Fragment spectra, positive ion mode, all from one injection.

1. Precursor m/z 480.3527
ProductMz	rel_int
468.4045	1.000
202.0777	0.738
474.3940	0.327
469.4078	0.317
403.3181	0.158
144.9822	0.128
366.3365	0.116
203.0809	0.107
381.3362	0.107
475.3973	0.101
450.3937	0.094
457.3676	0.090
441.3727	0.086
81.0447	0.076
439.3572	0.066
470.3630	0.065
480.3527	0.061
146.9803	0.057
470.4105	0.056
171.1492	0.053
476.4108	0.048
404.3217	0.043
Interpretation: By mass alone: 171.1492 C9H19N2O+, 81.0447 C4H5N2+.

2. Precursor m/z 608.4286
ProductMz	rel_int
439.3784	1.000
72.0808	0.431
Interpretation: Ion C31H63NO8P+, likely [M+H]+ of C31H62NO8P; structure open. A better scan would help confirm this.
Ranked candidates for C31H62NO8P [M+H]+: CCCCCCCCCCCC(=O)OCC(COP(=O)(O)OCCN(C)C)OC(=O)CCCCCCCCCCC: 0.30 | something else: 0.70
Peaks: 439.3784: C27H51O4+ | 72.0808: C4H10N+

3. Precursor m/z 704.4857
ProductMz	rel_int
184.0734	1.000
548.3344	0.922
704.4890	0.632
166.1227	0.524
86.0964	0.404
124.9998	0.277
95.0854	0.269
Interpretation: A weak lead: PS O-31:2, C37H70NO9P, [M+H]+.
Peaks: 704.4890: C37H71NO9P+ (precursor) | 548.3344: C27H51NO8P+ | 184.0734: C5H15NO4P+ | 166.1227: C10H16NO+ | 124.9998: C2H6O4P+ | 95.0854: C7H11+ | 86.0964: C5H12N+

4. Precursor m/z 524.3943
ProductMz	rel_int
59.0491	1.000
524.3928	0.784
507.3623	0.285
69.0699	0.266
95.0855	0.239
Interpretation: Best ion formula, uncertain: C30H54NO6+. A better scan would help confirm this.
Peaks: 524.3928: C30H54NO6+ (precursor) | 95.0855: C7H11+ | 69.0699: C5H9+ | 59.0491: C3H7O+

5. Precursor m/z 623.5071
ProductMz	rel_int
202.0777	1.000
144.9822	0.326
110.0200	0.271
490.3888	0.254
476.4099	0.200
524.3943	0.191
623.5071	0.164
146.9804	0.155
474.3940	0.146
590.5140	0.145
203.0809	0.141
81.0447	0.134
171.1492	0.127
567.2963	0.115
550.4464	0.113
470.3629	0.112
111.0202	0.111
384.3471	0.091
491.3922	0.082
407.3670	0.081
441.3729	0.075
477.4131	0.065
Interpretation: By mass alone: 171.1492 C9H19N2O+, 81.0447 C4H5N2+.

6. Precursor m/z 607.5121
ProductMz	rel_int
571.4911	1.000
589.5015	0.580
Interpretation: Ion formula C37H68NO5+; adduct and structure open. What was isolated is the M+1 isotope of that ion.

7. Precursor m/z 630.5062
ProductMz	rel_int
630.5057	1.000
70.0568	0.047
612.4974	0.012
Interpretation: Best ion formula, uncertain: C37H69NNaO5+.

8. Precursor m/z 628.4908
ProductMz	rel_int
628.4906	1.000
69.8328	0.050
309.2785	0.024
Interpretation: Ion formula C37H67NNaO5+; adduct and structure open. This ion alone may not settle the call.

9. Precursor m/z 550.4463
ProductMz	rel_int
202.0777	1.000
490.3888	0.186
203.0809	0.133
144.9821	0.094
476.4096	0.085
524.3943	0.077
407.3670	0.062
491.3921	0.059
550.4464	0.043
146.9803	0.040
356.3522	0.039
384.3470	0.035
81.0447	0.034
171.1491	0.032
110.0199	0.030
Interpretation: Ion formula C33H60NO5+; adduct and structure open. A better scan would help confirm this.

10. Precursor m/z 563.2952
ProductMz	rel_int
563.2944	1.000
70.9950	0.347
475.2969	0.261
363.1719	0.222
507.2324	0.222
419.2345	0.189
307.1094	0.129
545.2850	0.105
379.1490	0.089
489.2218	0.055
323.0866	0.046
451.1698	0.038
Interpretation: Mass differences fit H2O to 545.2850, C4H8 to 507.2324.

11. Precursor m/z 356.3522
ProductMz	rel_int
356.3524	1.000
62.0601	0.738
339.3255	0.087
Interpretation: Likely Arachidoyl Ethanolamide, CCCCCCCCCCCCCCCCCCCC(=O)NCCO or a close isomer (C22H45NO2, [M+H]+).
Ranked candidates for C22H45NO2 [M+H]+: Arachidoyl Ethanolamide, CCCCCCCCCCCCCCCCCCCC(=O)NCCO: 0.78 | N-(2-hydroxyethyl)-3,7,11,15-tetramethylhexadecanamide, CC(C)CCCC(C)CCCC(C)CCCC(C)CC(=O)NCCO: 0.06 | something else: 0.16
Peaks: 356.3524: C22H46NO2+ (precursor) | 339.3255: C22H43O2+ | 62.0601: C2H8NO+

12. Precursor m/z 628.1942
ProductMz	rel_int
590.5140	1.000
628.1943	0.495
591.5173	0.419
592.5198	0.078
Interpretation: Reads as siloxane background ion. A better scan would help confirm this.

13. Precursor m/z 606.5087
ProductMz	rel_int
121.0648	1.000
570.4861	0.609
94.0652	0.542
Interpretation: Ion C37H68NO5+, likely [M+H]+ of C37H67NO5; structure open.
Ranked candidates for C37H67NO5 [M+H]+: CCCCCCCCCCCCCCC(O)C(O)C(CO)NC(=O)CCCCCCCCCCCc1ccc(OC)cc1 (in silico): 0.14 | something else: 0.86
Peaks: 121.0648: C8H9O+ | 94.0652: C6H8N+

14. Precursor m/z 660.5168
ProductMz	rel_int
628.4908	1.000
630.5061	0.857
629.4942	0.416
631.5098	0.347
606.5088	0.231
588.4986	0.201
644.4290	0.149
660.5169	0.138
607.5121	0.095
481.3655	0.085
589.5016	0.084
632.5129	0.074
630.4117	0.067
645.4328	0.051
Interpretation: Mass differences fit CH2O to 630.5061, CH4O to 628.4908.

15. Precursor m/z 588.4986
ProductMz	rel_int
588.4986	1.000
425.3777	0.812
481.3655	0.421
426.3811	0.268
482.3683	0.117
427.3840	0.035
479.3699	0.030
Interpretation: Best ion formula, uncertain: C37H66NO4+.
Peaks: 588.4986: C37H66NO4+ (precursor) | 425.3777: C30H49O+

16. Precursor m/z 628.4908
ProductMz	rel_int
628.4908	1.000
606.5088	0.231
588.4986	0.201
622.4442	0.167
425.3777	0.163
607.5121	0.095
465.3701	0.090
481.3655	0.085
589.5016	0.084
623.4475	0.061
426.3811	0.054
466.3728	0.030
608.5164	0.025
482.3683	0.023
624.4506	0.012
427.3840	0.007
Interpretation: Ion formula C37H67NNaO5+; adduct and structure open. This ion alone may not settle the call.

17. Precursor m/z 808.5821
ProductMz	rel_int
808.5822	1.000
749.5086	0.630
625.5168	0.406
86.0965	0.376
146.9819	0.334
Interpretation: Likely the lipid PC 36:2 (C44H84NO8P, [M+Na]+).
Peaks: 808.5822: C44H84NNaO8P+ (precursor) | 749.5086: C41H75NaO8P+ | 146.9819: C2H5NaO4P+ | 86.0965: C5H12N+

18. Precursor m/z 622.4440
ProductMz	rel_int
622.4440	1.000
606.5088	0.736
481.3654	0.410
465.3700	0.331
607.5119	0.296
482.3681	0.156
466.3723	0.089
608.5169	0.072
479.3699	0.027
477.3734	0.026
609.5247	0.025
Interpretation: Best ion formula, uncertain: C32H65NO8P+.

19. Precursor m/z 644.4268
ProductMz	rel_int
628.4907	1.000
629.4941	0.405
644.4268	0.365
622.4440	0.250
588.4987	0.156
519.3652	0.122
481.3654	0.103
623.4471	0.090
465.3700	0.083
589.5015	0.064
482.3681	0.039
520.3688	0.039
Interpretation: Ion formula C32H64NNaO8P+; adduct and structure open. This ion alone may not settle the call. Some main peaks are unassigned, so the spectrum may be mixed.

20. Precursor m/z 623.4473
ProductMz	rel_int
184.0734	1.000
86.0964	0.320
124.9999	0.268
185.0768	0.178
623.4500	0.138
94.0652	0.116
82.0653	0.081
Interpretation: Ion formula C32H65NO8P+; adduct and structure open. Class: Glycerophospholipids. What was isolated is the M+1 isotope of that ion.

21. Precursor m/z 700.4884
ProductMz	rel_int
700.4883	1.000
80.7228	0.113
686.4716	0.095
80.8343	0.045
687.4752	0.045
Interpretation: Ion formula C36H72NNaO8P+; adduct and structure open.

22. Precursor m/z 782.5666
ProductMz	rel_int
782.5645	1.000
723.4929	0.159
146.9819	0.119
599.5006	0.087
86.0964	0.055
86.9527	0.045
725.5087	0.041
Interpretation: Likely the lipid PC 34:1 (C42H82NO8P, [M+Na]+).
Peaks: 782.5645: C42H82NNaO8P+ (precursor) | 725.5087: C39H75NaO8P+ | 723.4929: C39H73NaO8P+ | 599.5006: C37H68NaO4+ | 146.9819: C2H5NaO4P+ | 86.0964: C5H12N+
